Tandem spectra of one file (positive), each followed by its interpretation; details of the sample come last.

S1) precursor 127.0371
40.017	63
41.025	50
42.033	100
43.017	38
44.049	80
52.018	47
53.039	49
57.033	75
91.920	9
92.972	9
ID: Ion formula C6H7O3+; adduct and structure open. This scan alone may not settle the call. Some main peaks are unassigned, so the spectrum may be mixed. It comes off at 5.3 min. Collision energy 20.

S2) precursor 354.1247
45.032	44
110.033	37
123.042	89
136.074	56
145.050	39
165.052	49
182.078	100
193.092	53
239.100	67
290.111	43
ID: Likely formula C15H19N3O7 ([M+H]+, ion C15H20N3O7+). This scan alone may not settle the call. It comes off at 5.3 min. Collision energy 20.
Chance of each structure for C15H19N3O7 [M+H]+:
- Asp-Gly-Tyr, NC(CC(=O)O)C(=O)NCC(=O)NC(Cc1ccc(O)cc1)C(=O)O (42%)
- Gly-Asp-Tyr, NCC(=O)NC(CC(=O)O)C(=O)NC(Cc1ccc(O)cc1)C(=O)O (3%)
- none of these (55%)
Peak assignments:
- 45.032 C2H5O+
- 110.033 C4H4N3O+
- 136.074 C8H10NO+
- 145.050 C6H9O4+
- 182.078 C9H12NO3+
- 239.100 C11H15N2O4+
- 290.111 C14H16N3O4+ (loss of CH2O2 + H2O)

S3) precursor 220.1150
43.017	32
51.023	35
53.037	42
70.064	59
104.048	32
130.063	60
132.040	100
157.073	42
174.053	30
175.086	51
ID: Tentative composition C9H18NO5+. This scan alone may not settle the call. It comes off at 5.3 min. Collision energy 20.
Chance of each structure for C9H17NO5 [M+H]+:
- pantothenic acid, CC(C)(CO)C(O)C(=O)NCCC(=O)O (17%)
- Hyacinthacine c4, CC1C(O)C(O)C2C(O)C(O)C(CO)N12 (8%)
- none of these (75%)
Peak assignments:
- 43.017 C2H3O+
- 51.023 C4H3+
- 53.037 C4H5+
- 70.064 C4H8N+
- 104.048 C7H6N+
- 130.063 C9H8N+ (loss of H10O5)

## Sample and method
Organism: Homo sapiens
Instrument: Bruker TIMS tof MS
Study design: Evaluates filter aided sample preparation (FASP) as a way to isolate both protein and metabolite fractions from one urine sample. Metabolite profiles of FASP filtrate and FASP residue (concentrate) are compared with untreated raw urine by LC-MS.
Extract: untreated raw urine
Material: urine
Run details: factor: Metabolite peak Area; chromatography: Reversed phase; Bruker Intensity Solo 1.8 C18-2 (2.1 × 100 mm 1.8 μm 90 Å); sample source: Urine
Study: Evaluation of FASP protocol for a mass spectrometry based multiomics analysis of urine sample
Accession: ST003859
